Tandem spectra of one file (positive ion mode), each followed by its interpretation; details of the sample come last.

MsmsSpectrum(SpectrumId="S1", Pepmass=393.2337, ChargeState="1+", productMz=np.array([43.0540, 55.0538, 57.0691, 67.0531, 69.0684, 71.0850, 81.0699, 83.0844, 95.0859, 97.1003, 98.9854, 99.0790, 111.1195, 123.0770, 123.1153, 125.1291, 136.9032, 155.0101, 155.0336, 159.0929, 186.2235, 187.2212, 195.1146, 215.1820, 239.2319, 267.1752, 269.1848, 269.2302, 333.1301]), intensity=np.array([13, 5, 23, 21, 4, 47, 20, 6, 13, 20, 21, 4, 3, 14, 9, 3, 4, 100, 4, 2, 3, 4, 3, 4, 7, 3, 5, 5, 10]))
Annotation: Small ions: 97.1003 C7H13+, 95.0859 C7H11+, 83.0844 C6H11+, 81.0699 C6H9+, 71.0850 C5H11+, 57.0691 C4H9+, 55.0538 C4H7+, 43.0540 C3H7+. It comes off at 7.5 min.

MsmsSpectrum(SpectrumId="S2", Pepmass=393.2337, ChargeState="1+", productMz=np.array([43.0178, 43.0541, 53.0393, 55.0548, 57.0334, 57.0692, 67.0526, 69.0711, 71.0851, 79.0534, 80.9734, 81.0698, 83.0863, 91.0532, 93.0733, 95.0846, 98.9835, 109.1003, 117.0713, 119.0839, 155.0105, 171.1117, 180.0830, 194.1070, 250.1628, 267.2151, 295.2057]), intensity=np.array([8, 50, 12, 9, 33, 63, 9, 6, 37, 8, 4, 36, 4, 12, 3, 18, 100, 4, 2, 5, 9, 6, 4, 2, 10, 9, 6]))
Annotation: Small ions: 81.0698 C6H9+, 79.0534 C6H7+, 71.0851 C5H11+, 57.0692 C4H9+, 57.0334 C3H5O+, 55.0548 C4H7+, 53.0393 C4H5+, 43.0541 C3H7+, 43.0178 C2H3O+. It comes off at 7.5 min.

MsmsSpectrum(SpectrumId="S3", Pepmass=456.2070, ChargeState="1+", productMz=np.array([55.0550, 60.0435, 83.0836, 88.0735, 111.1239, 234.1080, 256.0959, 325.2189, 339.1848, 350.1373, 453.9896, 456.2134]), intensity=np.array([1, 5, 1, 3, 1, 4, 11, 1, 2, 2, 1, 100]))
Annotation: Small ions: 60.0435 C2H6NO+, 55.0550 C4H7+. It comes off at 7.5 min.

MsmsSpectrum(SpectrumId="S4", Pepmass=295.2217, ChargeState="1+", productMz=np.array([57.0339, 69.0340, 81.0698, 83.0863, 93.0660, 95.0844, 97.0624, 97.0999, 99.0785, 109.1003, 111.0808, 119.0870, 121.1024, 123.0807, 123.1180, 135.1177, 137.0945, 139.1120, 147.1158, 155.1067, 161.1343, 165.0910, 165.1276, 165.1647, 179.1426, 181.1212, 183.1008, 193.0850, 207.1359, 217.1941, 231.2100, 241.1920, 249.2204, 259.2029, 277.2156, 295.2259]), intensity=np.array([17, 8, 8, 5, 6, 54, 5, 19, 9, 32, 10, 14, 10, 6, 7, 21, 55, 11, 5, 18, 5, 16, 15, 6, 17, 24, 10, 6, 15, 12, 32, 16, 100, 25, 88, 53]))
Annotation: Small ions: 135.1177 C10H15+, 97.0999 C7H13+, 83.0863 C6H11+, 81.0698 C6H9+, 69.0340 C4H5O+, 57.0339 C3H5O+. It comes off at 7.5 min.

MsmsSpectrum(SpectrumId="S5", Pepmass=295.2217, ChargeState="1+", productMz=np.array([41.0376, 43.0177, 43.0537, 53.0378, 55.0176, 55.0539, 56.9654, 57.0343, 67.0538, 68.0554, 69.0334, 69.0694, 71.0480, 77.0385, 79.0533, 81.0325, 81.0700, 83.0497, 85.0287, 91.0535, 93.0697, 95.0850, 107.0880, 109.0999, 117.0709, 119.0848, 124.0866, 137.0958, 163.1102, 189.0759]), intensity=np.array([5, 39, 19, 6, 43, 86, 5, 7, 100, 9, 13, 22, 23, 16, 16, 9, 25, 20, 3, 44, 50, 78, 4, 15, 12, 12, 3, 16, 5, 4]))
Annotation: Small ions: 95.0850 C7H11+, 93.0697 C7H9+, 91.0535 C7H7+, 83.0497 C5H7O+, 81.0700 C6H9+, 77.0385 C6H5+, 69.0694 C5H9+, 67.0538 C5H7+, 57.0343 C3H5O+, 55.0539 C4H7+, 55.0176 C3H3O+, 53.0378 C4H5+, 43.0537 C3H7+, 43.0177 C2H3O+, 41.0376 C3H5+. Possible markers: 91.0535 (benzyl or tropylium). It comes off at 7.5 min.

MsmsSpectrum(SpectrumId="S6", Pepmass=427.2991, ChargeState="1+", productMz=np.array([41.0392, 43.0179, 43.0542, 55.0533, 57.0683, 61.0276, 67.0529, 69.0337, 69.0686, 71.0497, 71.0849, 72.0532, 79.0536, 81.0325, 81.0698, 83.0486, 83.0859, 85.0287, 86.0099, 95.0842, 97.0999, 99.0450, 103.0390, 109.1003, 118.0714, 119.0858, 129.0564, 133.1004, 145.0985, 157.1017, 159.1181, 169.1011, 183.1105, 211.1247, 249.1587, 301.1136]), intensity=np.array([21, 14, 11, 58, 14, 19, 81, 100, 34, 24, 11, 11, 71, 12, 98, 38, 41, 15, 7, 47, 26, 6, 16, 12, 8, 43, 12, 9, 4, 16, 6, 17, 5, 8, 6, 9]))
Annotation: Small ions: 169.1011 C13H13+, 157.1017 C12H13+, 133.1004 C10H13+, 119.0858 C9H11+, 109.1003 C8H13+, 103.0390 C4H7O3+, 99.0450 C5H7O2+, 85.0287 C4H5O2+, 83.0859 C6H11+, 81.0698 C6H9+, 79.0536 C6H7+, 71.0849 C5H11+, 71.0497 C4H7O+, 61.0276 C2H5O2+, 55.0533 C4H7+, 43.0542 C3H7+, 43.0179 C2H3O+, 41.0392 C3H5+. It comes off at 7.5 min.

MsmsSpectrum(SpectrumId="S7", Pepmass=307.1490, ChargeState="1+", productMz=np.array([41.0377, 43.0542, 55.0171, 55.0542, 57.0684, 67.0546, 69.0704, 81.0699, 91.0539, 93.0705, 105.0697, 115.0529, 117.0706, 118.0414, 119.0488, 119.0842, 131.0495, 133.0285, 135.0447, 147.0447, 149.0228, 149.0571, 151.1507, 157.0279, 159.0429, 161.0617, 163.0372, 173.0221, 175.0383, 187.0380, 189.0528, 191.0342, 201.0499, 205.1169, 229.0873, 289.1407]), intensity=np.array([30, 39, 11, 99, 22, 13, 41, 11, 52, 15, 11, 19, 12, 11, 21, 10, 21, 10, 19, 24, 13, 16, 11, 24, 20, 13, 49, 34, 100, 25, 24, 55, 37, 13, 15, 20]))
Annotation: Small ions: 117.0706 C9H9+, 105.0697 C8H9+, 93.0705 C7H9+, 91.0539 C7H7+, 81.0699 C6H9+, 69.0704 C5H9+, 67.0546 C5H7+, 55.0542 C4H7+, 55.0171 C3H3O+, 43.0542 C3H7+, 41.0377 C3H5+. Possible markers: 91.0539 (benzyl or tropylium). It comes off at 7.5 min.

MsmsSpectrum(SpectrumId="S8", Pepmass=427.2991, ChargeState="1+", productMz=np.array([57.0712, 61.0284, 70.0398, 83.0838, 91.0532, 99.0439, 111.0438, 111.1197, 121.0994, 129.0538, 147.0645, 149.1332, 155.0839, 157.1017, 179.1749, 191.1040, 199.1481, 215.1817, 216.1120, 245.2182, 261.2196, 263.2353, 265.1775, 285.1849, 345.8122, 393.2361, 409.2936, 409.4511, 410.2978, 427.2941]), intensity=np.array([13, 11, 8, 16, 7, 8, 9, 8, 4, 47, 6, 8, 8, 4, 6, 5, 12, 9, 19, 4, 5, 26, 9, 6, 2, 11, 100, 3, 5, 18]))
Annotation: Small ions: 149.1332 C11H17+, 61.0284 C2H5O2+. It comes off at 7.5 min.

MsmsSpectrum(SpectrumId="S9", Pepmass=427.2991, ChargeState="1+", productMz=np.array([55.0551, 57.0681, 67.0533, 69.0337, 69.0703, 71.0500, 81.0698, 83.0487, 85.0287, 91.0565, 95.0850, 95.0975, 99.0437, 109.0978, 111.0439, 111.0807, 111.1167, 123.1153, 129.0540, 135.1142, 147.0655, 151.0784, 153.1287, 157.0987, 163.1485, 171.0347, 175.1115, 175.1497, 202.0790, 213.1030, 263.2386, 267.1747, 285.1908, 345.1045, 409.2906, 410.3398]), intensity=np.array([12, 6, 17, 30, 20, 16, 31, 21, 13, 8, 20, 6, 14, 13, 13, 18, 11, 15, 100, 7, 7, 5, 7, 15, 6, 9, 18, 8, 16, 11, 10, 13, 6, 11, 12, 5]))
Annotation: Precursor loses H2O to 409.2906. Small ions: 163.1485 C12H19+, 111.1167 C8H15+, 111.0807 C7H11O+, 95.0850 C7H11+, 85.0287 C4H5O2+, 81.0698 C6H9+, 71.0500 C4H7O+, 69.0703 C5H9+, 69.0337 C4H5O+, 55.0551 C4H7+. It comes off at 7.5 min.

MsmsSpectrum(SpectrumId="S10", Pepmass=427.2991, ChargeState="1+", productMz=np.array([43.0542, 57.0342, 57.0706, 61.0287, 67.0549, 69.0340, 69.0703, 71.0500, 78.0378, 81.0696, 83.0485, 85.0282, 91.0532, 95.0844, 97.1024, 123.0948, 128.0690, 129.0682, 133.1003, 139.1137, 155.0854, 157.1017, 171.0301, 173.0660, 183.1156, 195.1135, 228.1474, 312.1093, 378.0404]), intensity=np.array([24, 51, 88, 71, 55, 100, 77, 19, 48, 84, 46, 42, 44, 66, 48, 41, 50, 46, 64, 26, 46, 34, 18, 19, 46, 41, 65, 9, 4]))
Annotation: Small ions: 157.1017 C12H13+, 155.0854 C12H11+, 133.1003 C10H13+, 85.0282 C4H5O2+, 81.0696 C6H9+, 71.0500 C4H7O+, 69.0703 C5H9+, 69.0340 C4H5O+, 67.0549 C5H7+, 61.0287 C2H5O2+, 57.0706 C4H9+, 57.0342 C3H5O+, 43.0542 C3H7+. It comes off at 7.5 min.

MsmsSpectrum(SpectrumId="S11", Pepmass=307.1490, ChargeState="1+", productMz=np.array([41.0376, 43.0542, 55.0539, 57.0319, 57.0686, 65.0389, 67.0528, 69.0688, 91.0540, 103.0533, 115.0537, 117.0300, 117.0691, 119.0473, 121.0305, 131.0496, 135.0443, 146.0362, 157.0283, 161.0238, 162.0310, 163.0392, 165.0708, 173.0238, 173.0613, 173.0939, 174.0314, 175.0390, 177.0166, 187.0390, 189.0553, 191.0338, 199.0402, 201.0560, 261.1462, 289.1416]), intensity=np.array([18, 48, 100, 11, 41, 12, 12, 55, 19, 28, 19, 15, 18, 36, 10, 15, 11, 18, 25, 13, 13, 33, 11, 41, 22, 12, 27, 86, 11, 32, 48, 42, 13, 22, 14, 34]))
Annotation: Small ions: 117.0691 C9H9+, 115.0537 C9H7+, 103.0533 C8H7+, 91.0540 C7H7+, 69.0688 C5H9+, 65.0389 C5H5+, 55.0539 C4H7+, 43.0542 C3H7+, 41.0376 C3H5+. Possible markers: 91.0540 (benzyl or tropylium). It comes off at 7.5 min.

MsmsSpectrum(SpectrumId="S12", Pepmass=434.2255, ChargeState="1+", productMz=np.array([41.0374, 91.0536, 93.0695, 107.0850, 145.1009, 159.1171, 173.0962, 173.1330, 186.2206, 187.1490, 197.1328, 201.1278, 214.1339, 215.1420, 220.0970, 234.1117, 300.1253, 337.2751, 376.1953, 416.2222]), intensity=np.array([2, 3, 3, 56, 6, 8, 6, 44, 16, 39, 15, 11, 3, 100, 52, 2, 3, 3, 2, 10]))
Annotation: Small ions: 173.1330 C13H17+, 159.1171 C12H15+, 145.1009 C11H13+, 107.0850 C8H11+. It comes off at 7.5 min.

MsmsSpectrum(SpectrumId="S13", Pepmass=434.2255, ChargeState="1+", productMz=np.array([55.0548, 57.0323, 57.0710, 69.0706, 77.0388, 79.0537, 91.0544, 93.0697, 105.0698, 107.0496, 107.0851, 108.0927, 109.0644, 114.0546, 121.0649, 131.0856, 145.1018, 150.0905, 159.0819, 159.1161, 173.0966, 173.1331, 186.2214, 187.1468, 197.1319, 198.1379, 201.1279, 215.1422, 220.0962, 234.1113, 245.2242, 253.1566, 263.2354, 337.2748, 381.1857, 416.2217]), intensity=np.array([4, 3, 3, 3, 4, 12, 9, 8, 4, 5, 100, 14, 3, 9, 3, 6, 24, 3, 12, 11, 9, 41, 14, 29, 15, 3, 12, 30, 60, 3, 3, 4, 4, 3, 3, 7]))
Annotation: Small ions: 173.1331 C13H17+, 159.1161 C12H15+, 145.1018 C11H13+, 131.0856 C10H11+, 114.0546 C5H8NO2+, 107.0851 C8H11+, 107.0496 C7H7O+, 93.0697 C7H9+, 91.0544 C7H7+, 79.0537 C6H7+. It comes off at 7.5 min.

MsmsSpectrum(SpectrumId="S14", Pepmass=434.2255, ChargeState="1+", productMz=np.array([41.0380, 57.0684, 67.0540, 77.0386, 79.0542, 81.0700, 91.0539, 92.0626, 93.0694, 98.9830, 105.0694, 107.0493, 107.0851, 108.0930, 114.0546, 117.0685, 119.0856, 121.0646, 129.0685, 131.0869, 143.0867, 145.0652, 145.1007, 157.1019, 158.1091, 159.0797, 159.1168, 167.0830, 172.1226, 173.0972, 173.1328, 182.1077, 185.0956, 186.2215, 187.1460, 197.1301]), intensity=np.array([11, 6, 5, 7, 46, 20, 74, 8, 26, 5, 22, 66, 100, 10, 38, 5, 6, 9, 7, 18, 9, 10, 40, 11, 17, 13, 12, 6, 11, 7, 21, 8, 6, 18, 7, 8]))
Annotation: Small ions: 173.1328 C13H17+, 159.1168 C12H15+, 157.1019 C12H13+, 145.1007 C11H13+, 119.0856 C9H11+, 114.0546 C5H8NO2+, 107.0851 C8H11+, 107.0493 C7H7O+, 105.0694 C8H9+, 93.0694 C7H9+, 91.0539 C7H7+, 81.0700 C6H9+, 79.0542 C6H7+, 77.0386 C6H5+, 67.0540 C5H7+, 41.0380 C3H5+. Possible markers: 91.0539 (benzyl or tropylium). Formula candidates: C18H38NNaO7P+ 0.25. It comes off at 7.5 min.

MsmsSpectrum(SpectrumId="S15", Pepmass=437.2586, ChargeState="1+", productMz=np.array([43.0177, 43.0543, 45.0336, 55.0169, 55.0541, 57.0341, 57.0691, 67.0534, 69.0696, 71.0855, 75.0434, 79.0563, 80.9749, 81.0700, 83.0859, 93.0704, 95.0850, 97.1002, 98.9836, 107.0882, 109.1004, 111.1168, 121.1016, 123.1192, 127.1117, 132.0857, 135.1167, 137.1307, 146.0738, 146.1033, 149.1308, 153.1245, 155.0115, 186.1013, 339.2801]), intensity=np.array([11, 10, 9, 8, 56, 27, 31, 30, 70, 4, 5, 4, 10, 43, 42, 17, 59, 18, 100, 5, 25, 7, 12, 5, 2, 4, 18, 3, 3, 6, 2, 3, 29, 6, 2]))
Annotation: Small ions: 135.1167 C10H15+, 121.1016 C9H13+, 111.1168 C8H15+, 109.1004 C8H13+, 97.1002 C7H13+, 95.0850 C7H11+, 93.0704 C7H9+, 83.0859 C6H11+, 81.0700 C6H9+, 75.0434 C3H7O2+, 69.0696 C5H9+, 57.0691 C4H9+, 57.0341 C3H5O+, 55.0541 C4H7+, 55.0169 C3H3O+, 45.0336 C2H5O+, 43.0543 C3H7+, 43.0177 C2H3O+. It comes off at 7.5 min.

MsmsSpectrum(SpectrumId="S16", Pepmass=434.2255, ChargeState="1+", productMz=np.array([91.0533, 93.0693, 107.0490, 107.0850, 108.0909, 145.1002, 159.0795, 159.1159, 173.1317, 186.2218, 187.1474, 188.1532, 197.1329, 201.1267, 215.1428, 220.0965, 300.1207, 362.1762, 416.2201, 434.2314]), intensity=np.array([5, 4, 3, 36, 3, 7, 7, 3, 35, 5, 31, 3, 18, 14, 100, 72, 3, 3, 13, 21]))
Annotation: Small ions: 173.1317 C13H17+, 107.0850 C8H11+. Formula candidates: C18H38NNaO7P+ 0.35. It comes off at 7.5 min.

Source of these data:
Sample origin: Penicillium atrosanguineum
Mass spectrometer: 6545 Q-TOF LC/MS
Preparation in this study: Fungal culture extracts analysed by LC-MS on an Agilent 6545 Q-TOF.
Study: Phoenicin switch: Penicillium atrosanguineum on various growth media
